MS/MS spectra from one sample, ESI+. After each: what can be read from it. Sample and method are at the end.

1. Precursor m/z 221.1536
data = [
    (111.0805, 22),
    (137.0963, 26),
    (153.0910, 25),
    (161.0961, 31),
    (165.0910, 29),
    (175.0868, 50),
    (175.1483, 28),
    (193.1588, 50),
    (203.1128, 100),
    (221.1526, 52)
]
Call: Likely formula C14H20O2 ([M+H]+, ion C14H21O2+). Estimated probability 0.77. Retention 6.0 min.
Chance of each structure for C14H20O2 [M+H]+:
  2,6-Di-tert-butyl-1,4-benzoquinone, CC(C)(C)C1=CC(=O)C=C(C(C)(C)C)C1=O (0.06)
  3,5-Di-tert-butyl-o-benzoquinone, CC(C)(C)C1=CC(=O)C(=O)C(C(C)(C)C)=C1 (0.06)
  not listed (0.88)
Assigned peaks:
  221.1526 precursor
  193.1588 C13H21O+ loss of CO
  175.1483 C13H19+ loss of CH2O2
  165.0910 C10H13O2+ loss of C4H8
  161.0961 C11H13O+ loss of C3H8O
  153.0910 C9H13O2+ loss of C5H8
  137.0963 C9H13O+ loss of C5H8O
  111.0805 C7H11O+ loss of C7H10O

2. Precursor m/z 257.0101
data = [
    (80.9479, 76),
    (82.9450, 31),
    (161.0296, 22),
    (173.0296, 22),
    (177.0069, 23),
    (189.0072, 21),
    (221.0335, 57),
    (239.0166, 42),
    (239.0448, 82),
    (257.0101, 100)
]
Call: Neutral losses: HCl to 221.0335. Retention 6.1 min.

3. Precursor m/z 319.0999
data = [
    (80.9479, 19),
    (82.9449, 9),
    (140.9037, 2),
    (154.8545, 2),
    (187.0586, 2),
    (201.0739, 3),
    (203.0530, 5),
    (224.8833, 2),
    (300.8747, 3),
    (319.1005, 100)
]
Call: Likely formula C11H20O9 ([M+Na]+, ion C11H20NaO9+). Retention 6.0 min.

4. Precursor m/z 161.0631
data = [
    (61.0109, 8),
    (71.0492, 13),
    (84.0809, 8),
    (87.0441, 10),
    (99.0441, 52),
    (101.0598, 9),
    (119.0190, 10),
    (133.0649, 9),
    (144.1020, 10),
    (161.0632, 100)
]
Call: Fragments with one fitting formula: 101.0598 C5H9O2+, 99.0441 C5H7O2+, 87.0441 C4H7O2+, 84.0809 C5H10N+, 71.0492 C4H7O+. Commonly read as 84.0809 (lysine or pipecolate immonium), though other structures fit. Retention 6.1 min.

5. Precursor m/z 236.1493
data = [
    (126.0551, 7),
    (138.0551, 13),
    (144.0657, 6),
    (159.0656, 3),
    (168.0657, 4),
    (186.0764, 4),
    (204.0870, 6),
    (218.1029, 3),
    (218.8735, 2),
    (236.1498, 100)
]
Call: No annotation. Retention 5.9 min.

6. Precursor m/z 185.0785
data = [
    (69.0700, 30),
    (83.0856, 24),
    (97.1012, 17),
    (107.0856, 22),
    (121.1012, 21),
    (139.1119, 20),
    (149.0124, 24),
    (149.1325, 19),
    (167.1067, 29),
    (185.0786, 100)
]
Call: Ion formula probably C7H14NaO4+. Retention 6.0 min.

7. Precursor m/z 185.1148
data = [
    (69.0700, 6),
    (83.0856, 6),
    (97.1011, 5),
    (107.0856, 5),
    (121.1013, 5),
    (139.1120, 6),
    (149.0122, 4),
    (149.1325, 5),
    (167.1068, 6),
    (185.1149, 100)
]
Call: Ion formula probably C8H18NaO3+. A better scan would help confirm this. Retention 6.0 min.

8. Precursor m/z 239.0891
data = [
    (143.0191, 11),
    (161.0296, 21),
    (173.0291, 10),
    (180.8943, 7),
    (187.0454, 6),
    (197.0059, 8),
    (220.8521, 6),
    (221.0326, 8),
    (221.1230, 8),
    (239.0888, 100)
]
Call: Ion formula probably C10H16NaO5+. This ion alone may not settle the call. Retention 6.1 min.

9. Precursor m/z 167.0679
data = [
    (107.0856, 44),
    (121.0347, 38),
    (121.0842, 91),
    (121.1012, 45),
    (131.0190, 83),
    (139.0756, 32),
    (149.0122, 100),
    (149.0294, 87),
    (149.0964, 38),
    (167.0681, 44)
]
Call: No confident match or formula. Retention 6.1 min.

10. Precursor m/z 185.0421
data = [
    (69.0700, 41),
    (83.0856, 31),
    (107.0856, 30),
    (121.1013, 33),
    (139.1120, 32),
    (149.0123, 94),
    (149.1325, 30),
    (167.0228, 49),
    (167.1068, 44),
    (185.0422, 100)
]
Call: Composition C6H10NaO5+; not identified further. Retention 6.1 min.

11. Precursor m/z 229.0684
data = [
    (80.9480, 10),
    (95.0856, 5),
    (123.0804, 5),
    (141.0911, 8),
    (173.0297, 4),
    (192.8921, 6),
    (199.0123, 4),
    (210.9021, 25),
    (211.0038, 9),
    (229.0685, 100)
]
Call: Composition C8H14NaO6+; not identified further. A better scan would help confirm this. Retention 5.9 min.

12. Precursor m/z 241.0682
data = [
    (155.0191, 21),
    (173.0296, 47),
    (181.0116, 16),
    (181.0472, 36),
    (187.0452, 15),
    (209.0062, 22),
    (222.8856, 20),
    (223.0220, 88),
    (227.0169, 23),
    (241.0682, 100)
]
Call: Composition C9H14NaO6+; not identified further. Retention 5.9 min.

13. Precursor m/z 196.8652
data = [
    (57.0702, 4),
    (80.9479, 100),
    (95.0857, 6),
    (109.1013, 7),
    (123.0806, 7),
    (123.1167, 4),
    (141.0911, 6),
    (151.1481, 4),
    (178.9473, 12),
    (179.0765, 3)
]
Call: No annotation. Retention 5.9 min.

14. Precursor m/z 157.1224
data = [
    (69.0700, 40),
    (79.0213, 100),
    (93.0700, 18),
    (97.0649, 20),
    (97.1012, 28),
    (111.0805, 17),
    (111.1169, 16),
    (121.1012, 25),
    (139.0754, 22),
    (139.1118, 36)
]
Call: Likely formula C9H16O2 ([M+H]+, ion C9H17O2+). Estimated probability 0.95. Retention 6.1 min.
Chance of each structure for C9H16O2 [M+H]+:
  Delta-nonalactone, CCCCC1CCCC(=O)O1 (0.10)
  not listed (0.90)
Assigned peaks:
  139.1118 C9H15O+ loss of H2O
  121.1012 C9H13+ loss of 2 H2O
  111.1169 C8H15+ loss of CH2O2
  111.0805 C7H11O+ loss of C2H6O
  97.1012 C7H13+ loss of C2H4O2
  97.0649 C6H9O+ loss of C3H8O
  93.0700 C7H9+ loss of C2H8O2
  69.0700 C5H9+ loss of C4H8O2

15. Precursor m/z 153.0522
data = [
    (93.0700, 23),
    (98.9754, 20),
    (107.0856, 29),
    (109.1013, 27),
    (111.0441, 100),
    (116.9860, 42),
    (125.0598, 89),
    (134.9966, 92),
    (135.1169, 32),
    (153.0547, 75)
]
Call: Fragments with one fitting formula: 111.0441 C6H7O2+. Retention 6.1 min.

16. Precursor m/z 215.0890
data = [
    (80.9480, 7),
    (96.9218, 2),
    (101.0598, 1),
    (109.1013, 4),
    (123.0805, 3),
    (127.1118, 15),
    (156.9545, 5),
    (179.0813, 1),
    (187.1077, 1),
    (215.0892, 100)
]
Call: Ion formula probably C8H16NaO5+. This spectrum alone may not be enough to confirm it. Estimated probability 0.74. Retention 5.9 min.
Assigned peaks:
  215.0892 precursor
  123.0805 C8H11O+ loss of H5NaO4
  101.0598 C5H9O2+ loss of C3H7NaO3

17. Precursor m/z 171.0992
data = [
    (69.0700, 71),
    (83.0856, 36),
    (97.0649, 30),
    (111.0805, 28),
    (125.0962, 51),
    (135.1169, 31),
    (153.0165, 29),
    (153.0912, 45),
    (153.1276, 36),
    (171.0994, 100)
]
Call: Fragments with one fitting formula: 97.0649 C6H9O+. Retention 5.9 min.

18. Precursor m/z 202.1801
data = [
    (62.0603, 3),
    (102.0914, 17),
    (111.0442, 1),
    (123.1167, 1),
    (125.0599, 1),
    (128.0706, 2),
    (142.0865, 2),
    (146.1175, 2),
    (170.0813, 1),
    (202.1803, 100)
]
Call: Likely 4-Hydroxy-1-(2-hydroxyethyl)-2,2,6,6-tetramethylpiperidine, CC1(C)CC(O)CC(C)(C)N1CCO (C11H23NO2, [M+H]+). Likely class: Piperidines. Estimated probability 0.73. Retention 5.9 min.
Chance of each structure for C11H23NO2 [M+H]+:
  4-Hydroxy-1-(2-hydroxyethyl)-2,2,6,6-tetramethylpiperidine, CC1(C)CC(O)CC(C)(C)N1CCO (0.73)
  1-(2-hydroxyethyl)-2,2,5,6-tetramethylpiperidin-4-ol, CC1C(O)CC(C)(C)N(CCO)C1C (0.04)
  1-(2-hydroxyethyl)-2,2,5,5-tetramethylpiperidin-4-ol, CC1(C)CN(CCO)C(C)(C)CC1O (0.04)
  not listed (0.19)
Assigned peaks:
  202.1803 precursor
  146.1175 C7H16NO2+ loss of C4H8
  123.1167 C9H15+ loss of C2H9NO2
  102.0914 C5H12NO+ loss of C6H12O
  62.0603 C2H8NO+ loss of C9H16O

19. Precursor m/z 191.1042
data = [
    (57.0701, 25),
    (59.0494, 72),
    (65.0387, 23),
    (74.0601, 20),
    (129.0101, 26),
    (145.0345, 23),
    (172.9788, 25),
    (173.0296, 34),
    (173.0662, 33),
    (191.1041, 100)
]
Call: Ion formula probably C10H16NaO2+. Retention 6.0 min.

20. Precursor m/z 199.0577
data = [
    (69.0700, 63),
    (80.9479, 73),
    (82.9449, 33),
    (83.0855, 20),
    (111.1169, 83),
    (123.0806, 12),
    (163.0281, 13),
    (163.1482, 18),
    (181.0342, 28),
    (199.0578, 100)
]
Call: Ion formula probably C7H12NaO5+. Retention 6.1 min.

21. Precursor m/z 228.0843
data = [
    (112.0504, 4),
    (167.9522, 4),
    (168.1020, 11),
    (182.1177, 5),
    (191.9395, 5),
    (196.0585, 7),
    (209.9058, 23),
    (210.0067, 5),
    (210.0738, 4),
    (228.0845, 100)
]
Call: Composition C8H15NNaO5+; not identified further. This ion alone may not settle the call. Retention 6.0 min.

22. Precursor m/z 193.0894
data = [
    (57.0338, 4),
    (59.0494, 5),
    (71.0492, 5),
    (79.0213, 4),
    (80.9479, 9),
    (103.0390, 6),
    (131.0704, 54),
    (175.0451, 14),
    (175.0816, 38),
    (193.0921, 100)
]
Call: Fragments with one fitting formula: 131.0704 C6H11O3+, 103.0390 C4H7O3+, 71.0492 C4H7O+, 59.0494 C3H7O+, 57.0338 C3H5O+. Retention 6.0 min.

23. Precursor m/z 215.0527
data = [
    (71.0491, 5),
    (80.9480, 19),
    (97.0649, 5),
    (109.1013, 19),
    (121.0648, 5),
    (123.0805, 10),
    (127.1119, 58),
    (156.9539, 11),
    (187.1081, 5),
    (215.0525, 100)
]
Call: Ion formula probably C7H12NaO6+. Retention 6.0 min.

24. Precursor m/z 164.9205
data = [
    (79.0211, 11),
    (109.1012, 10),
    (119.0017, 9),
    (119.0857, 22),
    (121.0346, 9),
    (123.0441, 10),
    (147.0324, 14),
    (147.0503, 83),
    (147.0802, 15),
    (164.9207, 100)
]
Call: Not annotated. Retention 6.1 min.

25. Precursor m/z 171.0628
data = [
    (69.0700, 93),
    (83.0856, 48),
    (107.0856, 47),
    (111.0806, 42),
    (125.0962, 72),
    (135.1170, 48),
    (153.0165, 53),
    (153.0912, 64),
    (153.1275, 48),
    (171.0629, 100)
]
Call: Likely formula C6H12O4 ([M+Na]+, ion C6H12NaO4+). Retention 6.0 min.

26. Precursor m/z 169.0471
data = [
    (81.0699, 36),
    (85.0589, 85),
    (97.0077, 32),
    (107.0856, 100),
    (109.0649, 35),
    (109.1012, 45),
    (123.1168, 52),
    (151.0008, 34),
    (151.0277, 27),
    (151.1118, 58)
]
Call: Ion formula probably C6H10NaO4+. Some main peaks are unassigned, so the spectrum may be mixed. Retention 6.1 min.

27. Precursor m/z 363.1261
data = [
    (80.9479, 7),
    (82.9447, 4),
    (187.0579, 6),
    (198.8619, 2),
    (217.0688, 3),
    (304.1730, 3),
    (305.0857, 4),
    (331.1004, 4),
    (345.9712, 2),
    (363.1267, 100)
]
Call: Likely formula C13H24O10 ([M+Na]+, ion C13H24NaO10+). Retention 6.0 min.

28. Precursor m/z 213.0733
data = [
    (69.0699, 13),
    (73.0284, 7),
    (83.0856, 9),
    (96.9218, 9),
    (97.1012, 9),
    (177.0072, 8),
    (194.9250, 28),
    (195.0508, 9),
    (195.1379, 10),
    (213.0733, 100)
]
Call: Ion formula probably C8H14NaO5+. A better scan would help confirm this. Retention 6.1 min.

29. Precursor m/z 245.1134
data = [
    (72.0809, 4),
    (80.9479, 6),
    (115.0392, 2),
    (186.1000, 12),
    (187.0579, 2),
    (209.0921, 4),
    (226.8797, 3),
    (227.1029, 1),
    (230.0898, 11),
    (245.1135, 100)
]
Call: Likely palythine, COC1C(=N)CC(O)(CO)CC1=NCC(=O)O (C10H16N2O5, [M+H]+). Likely class: Carboxylic acids and derivatives. Estimated probability 0.82. Retention 6.1 min.
Chance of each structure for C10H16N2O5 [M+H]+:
  palythine, COC1C(=N)CC(O)(CO)CC1=NCC(=O)O (0.82)
  not listed (0.18)
Assigned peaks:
  245.1135 precursor
  230.0898 C9H14N2O5+•
  227.1029 C10H15N2O4+ loss of H2O
  209.0921 C10H13N2O3+ loss of 2 H2O
  115.0392 C5H7O3+ loss of C5H10N2O2
  72.0809 C4H10N+ loss of C6H7NO5

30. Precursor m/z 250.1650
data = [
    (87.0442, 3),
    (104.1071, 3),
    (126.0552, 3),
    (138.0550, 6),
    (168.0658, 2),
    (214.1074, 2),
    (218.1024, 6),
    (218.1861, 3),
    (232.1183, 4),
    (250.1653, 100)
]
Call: Neutral losses: C6H10O4 to 104.1071. Fragments with one fitting formula: 104.1071 C5H14NO+, 87.0442 C4H7O2+. Commonly read as 104.1071 (choline), though other structures fit. Retention 6.1 min.

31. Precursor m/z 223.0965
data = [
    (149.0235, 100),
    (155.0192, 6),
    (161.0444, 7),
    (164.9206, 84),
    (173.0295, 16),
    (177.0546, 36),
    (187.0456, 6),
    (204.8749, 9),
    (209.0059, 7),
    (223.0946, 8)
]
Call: Likely Diethyl phthalate, CCOC(=O)c1ccccc1C(=O)OCC (C12H14O4, [M+H]+). Estimated probability 0.78. Retention 6.0 min.
Chance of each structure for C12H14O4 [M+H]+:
  Diethyl phthalate, CCOC(=O)c1ccccc1C(=O)OCC (0.78)
  not listed (0.22)
Assigned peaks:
  223.0946 precursor
  177.0546 C10H9O3+ loss of C2H6O
  149.0235 C8H5O3+ loss of C4H10O

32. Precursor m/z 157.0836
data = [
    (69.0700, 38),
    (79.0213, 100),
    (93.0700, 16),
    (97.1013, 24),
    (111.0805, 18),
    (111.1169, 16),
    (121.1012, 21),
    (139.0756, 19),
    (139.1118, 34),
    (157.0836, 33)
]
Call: Likely formula C6H14O3 ([M+Na]+, ion C6H14NaO3+). Some main peaks are unassigned, so the spectrum may be mixed. Retention 6.1 min.

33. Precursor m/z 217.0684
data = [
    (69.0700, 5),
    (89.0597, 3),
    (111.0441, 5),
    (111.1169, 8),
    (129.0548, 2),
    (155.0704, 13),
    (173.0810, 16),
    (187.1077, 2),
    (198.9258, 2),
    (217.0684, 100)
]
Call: Ion formula probably C7H14NaO6+. This spectrum alone may not be enough to confirm it. Retention 6.0 min.

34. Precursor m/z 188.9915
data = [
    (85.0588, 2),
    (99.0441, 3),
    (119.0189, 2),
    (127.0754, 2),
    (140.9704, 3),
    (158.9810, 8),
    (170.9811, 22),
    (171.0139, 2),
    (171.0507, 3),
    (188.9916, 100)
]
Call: Neutral losses: H2O to 170.9811, CH2O to 158.9810. Retention 6.0 min.

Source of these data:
Listed for the study as a whole: Synechococcus, environmental samples
Instrument: Q Exactive HF
Preparation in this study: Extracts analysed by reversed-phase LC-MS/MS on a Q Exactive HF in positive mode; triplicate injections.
Sample: material: marine dissolved organic matter; method: positive mode LC-MS/MS, Q Exactive HF
Title: DOM Interlab-LCMS 2021 - Lab24
